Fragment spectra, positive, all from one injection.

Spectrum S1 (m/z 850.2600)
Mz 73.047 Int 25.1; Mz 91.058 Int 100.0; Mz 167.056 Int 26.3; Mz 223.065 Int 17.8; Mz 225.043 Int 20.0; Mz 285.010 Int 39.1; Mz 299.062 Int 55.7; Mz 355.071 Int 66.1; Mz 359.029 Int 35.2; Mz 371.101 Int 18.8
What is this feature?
Reads as siloxane background ion. (p = 0.95). RT = 421 s

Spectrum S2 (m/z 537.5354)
Mz 167.056 Int 2.5; Mz 281.295 Int 32.3 [C18H37N2+]; Mz 282.279 Int 100.0 [C18H36NO+]; Mz 283.283 Int 6.0; Mz 299.062 Int 6.0; Mz 299.305 Int 24.5 [C18H39N2O+]; Mz 300.063 Int 4.7; Mz 301.058 Int 2.9; Mz 537.538 Int 6.7 [precursor]
Annotation?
Likely N-[2-(hexadecanoylamino)ethyl]hexadecanamide, CCCCCCCCCCCCCCCC(=O)NCCNC(=O)CCCCCCCCCCCCCCC or a close isomer (C34H68N2O2, [M+H]+). Likely class: Fatty Acyls. (p = 0.73). RT = 414 s.
Structure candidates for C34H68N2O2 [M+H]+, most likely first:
- N-[2-(hexadecanoylamino)ethyl]hexadecanamide, CCCCCCCCCCCCCCCC(=O)NCCNC(=O)CCCCCCCCCCCCCCC (0.73)
- 2-hexyl-N-[2-(2-hexyldecanoylamino)ethyl]decanamide, CCCCCCCCC(CCCCCC)C(=O)NCCNC(=O)C(CCCCCC)CCCCCCCC (0.04)
- none of these (0.23)

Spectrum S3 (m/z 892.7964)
Mz 57.070 Int 46.4 [C4H9+]; Mz 67.055 Int 55.3 [C5H7+]; Mz 69.070 Int 37.8 [C5H9+]; Mz 81.070 Int 93.3 [C6H9+]; Mz 83.086 Int 47.6 [C6H11+]; Mz 95.086 Int 100.0 [C7H11+]; Mz 109.101 Int 58.2 [C8H13+]; Mz 575.504 Int 55.2 [C37H67O4+]; Mz 577.520 Int 61.4 [C37H69O4+]; Mz 601.520 Int 82.4
What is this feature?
Tentatively CCCCCC=CCC=CCCCCCCCC(=O)OCC(CO)OC(=O)CCCCCCCC(CCCCCCCCC)OC(=O)CCCCCCCCCCCCCCC or a related isomer (C55H102O7, [M+NH4]+). (p = 0.51). RT = 446 s

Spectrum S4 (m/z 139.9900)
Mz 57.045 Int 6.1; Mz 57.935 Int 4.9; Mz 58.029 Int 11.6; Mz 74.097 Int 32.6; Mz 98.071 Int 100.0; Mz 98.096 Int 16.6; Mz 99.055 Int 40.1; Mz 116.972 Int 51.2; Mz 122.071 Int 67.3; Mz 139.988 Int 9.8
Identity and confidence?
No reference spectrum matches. No confident formula. RT = 445 s

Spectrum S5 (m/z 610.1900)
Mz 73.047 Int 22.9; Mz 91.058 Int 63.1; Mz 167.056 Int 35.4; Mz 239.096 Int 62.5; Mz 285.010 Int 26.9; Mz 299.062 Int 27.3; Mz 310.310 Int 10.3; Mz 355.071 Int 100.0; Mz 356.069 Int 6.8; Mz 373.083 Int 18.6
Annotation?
Reads as siloxane background ion. (p = 0.95). RT = 421 s

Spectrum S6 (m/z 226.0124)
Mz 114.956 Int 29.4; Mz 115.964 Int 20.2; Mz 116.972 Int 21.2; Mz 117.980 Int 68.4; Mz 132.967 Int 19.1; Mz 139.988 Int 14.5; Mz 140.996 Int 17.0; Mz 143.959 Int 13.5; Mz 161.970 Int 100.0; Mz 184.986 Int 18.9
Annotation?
Reads as inorganic or metal-containing ion. (p = 0.80). RT = 428 s

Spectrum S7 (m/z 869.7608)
Mz 57.071 Int 24.3 [C4H9+]; Mz 59.050 Int 100.0 [C3H7O+]; Mz 71.086 Int 28.4 [C5H11+]; Mz 81.070 Int 26.8 [C6H9+]; Mz 87.044 Int 67.0 [C4H7O2+]; Mz 95.086 Int 36.2 [C7H11+]; Mz 117.091 Int 39.8 [C6H13O2+]; Mz 293.208 Int 32.1; Mz 319.224 Int 66.9 [C20H31O3+]; Mz 613.482 Int 21.1 [C39H65O5+]
What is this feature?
Tentative composition C56H101O6+. (p = 0.58). RT = 441 s

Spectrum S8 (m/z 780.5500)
Mz 59.050 Int 9.7 [C3H7O+]; Mz 67.055 Int 6.7 [C5H7+]; Mz 81.070 Int 10.0 [C6H9+]; Mz 86.097 Int 43.3 [C5H12N+]; Mz 87.044 Int 24.0 [C4H7O2+]; Mz 95.086 Int 9.8 [C7H11+]; Mz 146.982 Int 100.0 [C2H5NaO4P+]; Mz 597.487 Int 19.8; Mz 721.479 Int 8.1 [C39H71NaO8P+ loss of C3H9N]; Mz 780.553 Int 6.3 [precursor]
Identity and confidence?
Likely formula C42H80NO8P ([M+Na]+, ion C42H80NNaO8P+). Likely class: Glycerophospholipids. (p = 0.88). RT = 417 s

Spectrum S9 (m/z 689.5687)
Mz 57.070 Int 20.1 [C4H9+]; Mz 71.050 Int 18.4 [C4H7O+]; Mz 71.086 Int 17.0 [C5H11+]; Mz 81.070 Int 9.3 [C6H9+]; Mz 85.101 Int 14.4 [C6H13+]; Mz 95.086 Int 17.1 [C7H11+]; Mz 383.316 Int 12.6; Mz 405.298 Int 15.9 [C23H42NaO4+]; Mz 411.348 Int 13.9; Mz 689.570 Int 100.0 [precursor]
Annotation?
Tentative composition C41H78NaO6+. RT = 424 s

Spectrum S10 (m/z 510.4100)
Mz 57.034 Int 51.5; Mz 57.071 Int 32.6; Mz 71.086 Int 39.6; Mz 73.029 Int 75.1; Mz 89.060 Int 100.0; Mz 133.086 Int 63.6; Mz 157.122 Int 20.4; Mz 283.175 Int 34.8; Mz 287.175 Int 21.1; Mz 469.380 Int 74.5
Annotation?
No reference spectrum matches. No confident formula. By mass alone: 89.060 C4H9O2+, 73.029 C3H5O2+, 71.086 C5H11+, 57.071 C4H9+, 57.034 C3H5O+. Commonly read as 89.060 (polyethylene glycol unit), though other structures fit. RT = 415 s

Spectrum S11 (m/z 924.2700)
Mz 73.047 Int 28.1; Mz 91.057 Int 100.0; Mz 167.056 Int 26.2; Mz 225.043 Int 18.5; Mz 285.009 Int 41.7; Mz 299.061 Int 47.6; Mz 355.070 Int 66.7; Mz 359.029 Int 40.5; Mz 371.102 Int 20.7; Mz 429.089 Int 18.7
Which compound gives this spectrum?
Reads as siloxane background ion. (p = 0.95). RT = 445 s

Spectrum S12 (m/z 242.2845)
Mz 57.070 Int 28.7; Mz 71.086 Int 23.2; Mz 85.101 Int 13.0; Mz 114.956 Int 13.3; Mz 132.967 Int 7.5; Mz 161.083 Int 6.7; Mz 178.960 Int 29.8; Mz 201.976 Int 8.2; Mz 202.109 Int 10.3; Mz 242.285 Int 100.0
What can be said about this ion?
Ion formula C16H36N+; adduct and structure open. RT = 429 s

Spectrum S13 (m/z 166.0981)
Mz 59.061 Int 4.0 [C2H7N2+]; Mz 83.061 Int 18.7 [C4H7N2+ loss of C4H5NO]; Mz 102.956 Int 4.6; Mz 107.060 Int 8.2 [C6H7N2+ loss of C2H5NO]; Mz 122.071 Int 39.5 [C6H8N3+ loss of C2H4O]; Mz 124.087 Int 100.0 [C6H10N3+ loss of C2H2O]; Mz 125.082 Int 49.4; Mz 125.972 Int 6.5; Mz 148.087 Int 6.6 [C8H10N3+ loss of H2O]; Mz 166.098 Int 47.1 [precursor]
What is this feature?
Likely formula C8H11N3O ([M+H]+, ion C8H12N3O+). (p = 0.88). RT = 441 s.
Structure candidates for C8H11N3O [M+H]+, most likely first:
- N-[(2-methylpyrimidin-4-yl)methyl]acetamide, CC(=O)NCc1ccnc(C)n1 (0.05)
- CC(=O)Cc1cnc(C)nc1N (in silico) (0.05)
- Cc1ncc(CCC=O)c(N)n1 (in silico) (0.03)
- none of these (0.87)

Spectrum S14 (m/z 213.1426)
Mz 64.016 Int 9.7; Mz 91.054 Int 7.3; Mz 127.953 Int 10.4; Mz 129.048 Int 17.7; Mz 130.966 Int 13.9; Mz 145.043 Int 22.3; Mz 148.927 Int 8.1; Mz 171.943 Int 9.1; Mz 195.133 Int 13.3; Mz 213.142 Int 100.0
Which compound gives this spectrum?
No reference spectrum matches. No confident formula. Neutral losses: H2O to 195.133. RT = 440 s

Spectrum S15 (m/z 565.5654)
Mz 281.295 Int 33.9 [C18H37N2+]; Mz 282.279 Int 98.6 [C18H36NO+]; Mz 283.283 Int 9.1; Mz 299.305 Int 21.5 [C18H39N2O+]; Mz 309.326 Int 28.4 [C20H41N2+]; Mz 310.310 Int 100.0 [C20H40NO+]; Mz 311.314 Int 7.5; Mz 327.337 Int 19.8 [C20H43N2O+]; Mz 464.897 Int 2.1; Mz 565.566 Int 14.9 [precursor]
Which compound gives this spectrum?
Likely N-[2-(hexadecanoylamino)ethyl]octadecanamide, CCCCCCCCCCCCCCCCCC(=O)NCCNC(=O)CCCCCCCCCCCCCCC or a close isomer (C36H72N2O2, [M+H]+). Likely class: Fatty Acyls. (p = 0.73). RT = 419 s.
Structure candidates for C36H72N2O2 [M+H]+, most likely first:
- N-[2-(hexadecanoylamino)ethyl]octadecanamide, CCCCCCCCCCCCCCCCCC(=O)NCCNC(=O)CCCCCCCCCCCCCCC (0.73)
- none of these (0.27)

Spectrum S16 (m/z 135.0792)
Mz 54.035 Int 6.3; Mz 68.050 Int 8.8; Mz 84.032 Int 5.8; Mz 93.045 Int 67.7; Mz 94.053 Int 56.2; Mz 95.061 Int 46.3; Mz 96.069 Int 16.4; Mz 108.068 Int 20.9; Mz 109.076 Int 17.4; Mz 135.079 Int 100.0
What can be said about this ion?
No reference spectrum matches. No confident formula. Neutral losses: HCN to 108.068. By mass alone: 95.061 C5H7N2+, 68.050 C4H6N+. RT = 414 s

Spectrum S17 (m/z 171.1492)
Mz 55.055 Int 3.1 [C4H7+]; Mz 72.045 Int 35.7 [C3H6NO+ loss of C6H13N]; Mz 83.086 Int 11.7 [C6H11+ loss of C3H8N2O]; Mz 89.071 Int 75.2 [C3H9N2O+ loss of C6H10]; Mz 111.081 Int 1.9; Mz 113.108 Int 2.0; Mz 130.061 Int 2.2; Mz 130.966 Int 2.3; Mz 148.977 Int 55.0; Mz 171.149 Int 100.0 [precursor]
What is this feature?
Tentatively 3-Cyclohexyl-1,1-dimethylurea, CN(C)C(=O)NC1CCCCC1 or a related isomer (C9H18N2O, [M+H]+). (p = 0.62). RT = 428 s.
Structure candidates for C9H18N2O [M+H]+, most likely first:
- 3-Cyclohexyl-1,1-dimethylurea, CN(C)C(=O)NC1CCCCC1 (0.49)
- none of these (0.51)

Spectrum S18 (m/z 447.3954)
Mz 57.070 Int 91.7 [C4H9+]; Mz 71.086 Int 100.0 [C5H11+]; Mz 82.990 Int 95.4 [H4O3P+]; Mz 85.101 Int 69.8 [C6H13+]; Mz 99.117 Int 3.5; Mz 105.889 Int 2.2; Mz 113.132 Int 4.7 [C8H17+]; Mz 141.864 Int 2.0; Mz 185.163 Int 2.8; Mz 278.344 Int 2.3
What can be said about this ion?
Likely formula C26H55O3P ([M+H]+, ion C26H56O3P+). (p = 0.88). RT = 427 s.
Structure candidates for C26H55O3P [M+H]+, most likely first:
- ditridecyl hydrogen phosphite, CCCCCCCCCCCCCOP(O)OCCCCCCCCCCCCC (0.30)
- bis(11-methyldodecyl) hydrogen phosphite, CC(C)CCCCCCCCCCOP(O)OCCCCCCCCCCC(C)C (0.07)
- octyl bis(3,5,5-trimethylhexyl) phosphite, CCCCCCCCOP(OCCC(C)CC(C)(C)C)OCCC(C)CC(C)(C)C (0.04)
- decyl dioctyl phosphite, CCCCCCCCCCOP(OCCCCCCCC)OCCCCCCCC (0.04)
- CC(C)CCCCCCCOP(OCCCCCC(C)C)OCCCCCC(C)C (in silico) (0.03)
- none of these (0.52)

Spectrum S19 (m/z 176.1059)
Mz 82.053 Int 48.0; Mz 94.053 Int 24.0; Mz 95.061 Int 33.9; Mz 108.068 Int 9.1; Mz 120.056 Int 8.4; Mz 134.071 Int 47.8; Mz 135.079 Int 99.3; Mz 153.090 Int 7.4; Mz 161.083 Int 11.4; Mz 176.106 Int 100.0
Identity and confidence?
Tentative composition C9H15NNaO+. Another ion of the same compound would help confirm this. (p = 0.64). RT = 412 s

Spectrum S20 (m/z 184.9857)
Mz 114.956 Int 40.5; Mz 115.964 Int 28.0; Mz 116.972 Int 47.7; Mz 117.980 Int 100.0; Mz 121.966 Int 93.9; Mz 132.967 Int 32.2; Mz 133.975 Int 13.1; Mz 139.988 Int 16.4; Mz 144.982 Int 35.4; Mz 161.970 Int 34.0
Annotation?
Reads as inorganic or metal-containing ion. (p = 0.80). RT = 415 s

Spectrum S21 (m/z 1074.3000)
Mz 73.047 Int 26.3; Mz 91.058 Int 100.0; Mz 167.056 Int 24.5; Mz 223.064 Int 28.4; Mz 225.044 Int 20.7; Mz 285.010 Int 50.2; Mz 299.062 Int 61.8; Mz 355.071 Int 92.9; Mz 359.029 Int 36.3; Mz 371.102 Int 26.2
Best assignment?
Reads as siloxane background ion. (p = 0.95). RT = 425 s

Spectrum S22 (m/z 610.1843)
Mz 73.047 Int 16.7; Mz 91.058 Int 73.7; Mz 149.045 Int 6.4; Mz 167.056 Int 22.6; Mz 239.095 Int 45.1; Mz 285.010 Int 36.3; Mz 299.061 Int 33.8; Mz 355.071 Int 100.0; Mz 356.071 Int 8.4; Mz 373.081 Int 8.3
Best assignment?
Reads as siloxane background ion. (p = 0.95). RT = 444 s

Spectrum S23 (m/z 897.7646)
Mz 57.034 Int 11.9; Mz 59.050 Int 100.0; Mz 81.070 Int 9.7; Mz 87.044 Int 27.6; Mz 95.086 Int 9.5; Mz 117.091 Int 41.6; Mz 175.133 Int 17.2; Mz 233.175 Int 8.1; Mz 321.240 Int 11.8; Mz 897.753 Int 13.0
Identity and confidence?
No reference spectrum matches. No confident formula. By mass alone: 87.044 C4H7O2+, 81.070 C6H9+, 59.050 C3H7O+, 57.034 C3H5O+. RT = 445 s

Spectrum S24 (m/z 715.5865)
Mz 57.070 Int 18.2 [C4H9+]; Mz 71.050 Int 24.3 [C4H7O+]; Mz 71.086 Int 17.9 [C5H11+]; Mz 81.070 Int 14.9 [C6H9+]; Mz 95.086 Int 21.7 [C7H11+]; Mz 97.101 Int 14.1 [C7H13+]; Mz 409.334 Int 12.7; Mz 411.348 Int 12.2; Mz 431.315 Int 11.8 [C25H44NaO4+]; Mz 715.586 Int 100.0 [precursor]
Identity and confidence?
Likely formula C43H80O6 ([M+Na]+, ion C43H80NaO6+). Likely class: Glycerolipids. (p = 0.94). RT = 431 s

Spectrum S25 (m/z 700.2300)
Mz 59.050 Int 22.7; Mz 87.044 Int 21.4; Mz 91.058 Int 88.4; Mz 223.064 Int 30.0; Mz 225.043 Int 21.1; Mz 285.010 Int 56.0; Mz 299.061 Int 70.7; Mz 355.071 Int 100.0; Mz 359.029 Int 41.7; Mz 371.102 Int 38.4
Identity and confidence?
Reads as siloxane background ion. (p = 0.95). RT = 426 s

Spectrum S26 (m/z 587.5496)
Mz 57.034 Int 1.2 [C3H5O+]; Mz 59.050 Int 16.7 [C3H7O+]; Mz 69.045 Int 0.7 [C3H5N2+]; Mz 81.031 Int 0.8 [C3H6NaO+]; Mz 117.091 Int 3.9 [C6H13O2+]; Mz 192.017 Int 0.7; Mz 233.174 Int 0.9; Mz 387.941 Int 0.9; Mz 519.439 Int 0.9; Mz 587.549 Int 100.0 [precursor]
Best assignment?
Tentatively N-[2-(hexadecanoylamino)ethyl]octadecanamide, CCCCCCCCCCCCCCCCCC(=O)NCCNC(=O)CCCCCCCCCCCCCCC or a related isomer (C36H72N2O2, [M+Na]+). Another ion of the same compound would help confirm this. (p = 0.69). RT = 431 s

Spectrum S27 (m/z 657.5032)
Mz 57.034 Int 20.7 [C3H5O+]; Mz 59.050 Int 43.6 [C3H7O+]; Mz 87.044 Int 26.9 [C4H7O2+]; Mz 117.091 Int 8.2 [C6H13O2+]; Mz 131.034 Int 40.4 [C5H7O4+]; Mz 171.014 Int 6.3; Mz 319.224 Int 52.4; Mz 339.290 Int 4.8; Mz 375.252 Int 14.7; Mz 657.506 Int 100.0 [precursor]
What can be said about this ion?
Tentative composition C39H70NaO6+. RT = 425 s

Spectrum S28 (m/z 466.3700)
Mz 57.070 Int 48.3 [C4H9+]; Mz 71.086 Int 30.7 [C5H11+]; Mz 73.029 Int 56.3 [C3H5O2+]; Mz 85.101 Int 24.8 [C6H13+]; Mz 87.044 Int 10.3 [C4H7O2+]; Mz 89.060 Int 100.0; Mz 133.086 Int 68.1; Mz 177.113 Int 15.4; Mz 239.149 Int 55.7 [C10H23O6+]; Mz 421.356 Int 14.4 [C23H49O6+ loss of CH3NO]
Best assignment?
Tentative composition C24H52NO7+. This scan alone may not settle the call. (p = 0.64). RT = 413 s

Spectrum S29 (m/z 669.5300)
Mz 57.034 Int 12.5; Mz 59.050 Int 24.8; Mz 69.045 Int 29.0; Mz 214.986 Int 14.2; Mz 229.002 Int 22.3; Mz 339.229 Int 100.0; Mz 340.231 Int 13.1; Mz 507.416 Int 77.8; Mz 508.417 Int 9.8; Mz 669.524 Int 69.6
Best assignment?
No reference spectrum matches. No confident formula. By mass alone: 69.045 C3H5N2+, 59.050 C3H7O+, 57.034 C3H5O+. RT = 445 s

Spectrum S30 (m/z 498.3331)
Mz 59.050 Int 10.9 [C3H7O+]; Mz 87.044 Int 85.3 [C4H7O2+]; Mz 153.004 Int 12.5 [C3H5O7+]; Mz 155.019 Int 20.8 [C3H7O7+]; Mz 171.014 Int 100.0 [C3H7O8+]; Mz 221.103 Int 3.8; Mz 223.118 Int 5.5 [C9H19O6+]; Mz 239.113 Int 20.5 [C9H19O7+]; Mz 391.306 Int 8.6 [C21H43O6+]; Mz 475.401 Int 21.2
What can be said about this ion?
Tentative composition C23H48NO10+. This scan alone may not settle the call. (p = 0.72). RT = 413 s

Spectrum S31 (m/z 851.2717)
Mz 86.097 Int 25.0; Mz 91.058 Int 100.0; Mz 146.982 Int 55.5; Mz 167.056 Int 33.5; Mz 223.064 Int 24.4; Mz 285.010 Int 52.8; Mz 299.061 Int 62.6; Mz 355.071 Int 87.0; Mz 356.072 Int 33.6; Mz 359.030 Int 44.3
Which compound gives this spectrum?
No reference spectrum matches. No confident formula. By mass alone: 86.097 C5H12N+. RT = 432 s

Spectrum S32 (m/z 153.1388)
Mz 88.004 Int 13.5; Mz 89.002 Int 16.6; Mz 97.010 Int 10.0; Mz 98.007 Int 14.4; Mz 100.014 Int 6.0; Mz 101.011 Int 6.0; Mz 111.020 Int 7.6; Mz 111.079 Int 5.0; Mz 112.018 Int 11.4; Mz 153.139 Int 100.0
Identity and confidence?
Tentative composition C9H17N2+. Another ion of the same compound would help confirm this. RT = 432 s

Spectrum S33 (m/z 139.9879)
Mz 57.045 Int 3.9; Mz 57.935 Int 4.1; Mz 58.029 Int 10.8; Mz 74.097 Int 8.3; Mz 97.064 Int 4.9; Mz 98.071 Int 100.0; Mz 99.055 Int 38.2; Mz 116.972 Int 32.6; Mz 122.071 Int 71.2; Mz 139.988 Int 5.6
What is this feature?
Reads as inorganic or metal-containing ion. This scan alone may not settle the call. (p = 0.76). RT = 422 s

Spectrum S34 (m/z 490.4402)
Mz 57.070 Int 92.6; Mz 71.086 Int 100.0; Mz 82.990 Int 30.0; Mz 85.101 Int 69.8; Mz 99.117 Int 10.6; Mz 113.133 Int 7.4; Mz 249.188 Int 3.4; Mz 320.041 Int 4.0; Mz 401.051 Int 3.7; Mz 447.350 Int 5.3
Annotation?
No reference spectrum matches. Candidate ion formulas, none certain: C30H56N3O2+ (score 0.09, explains 68%). By mass alone: 113.133 C8H17+, 99.117 C7H15+, 85.101 C6H13+, 71.086 C5H11+, 57.070 C4H9+. RT = 416 s

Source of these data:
Mass spectrometer: Q Exactive
Study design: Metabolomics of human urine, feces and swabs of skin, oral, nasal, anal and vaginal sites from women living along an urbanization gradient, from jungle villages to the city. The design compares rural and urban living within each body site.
Run type: blank
Method: C18 positive ESI, Q Exactive
Project: Amerindians UrbanizationGradient
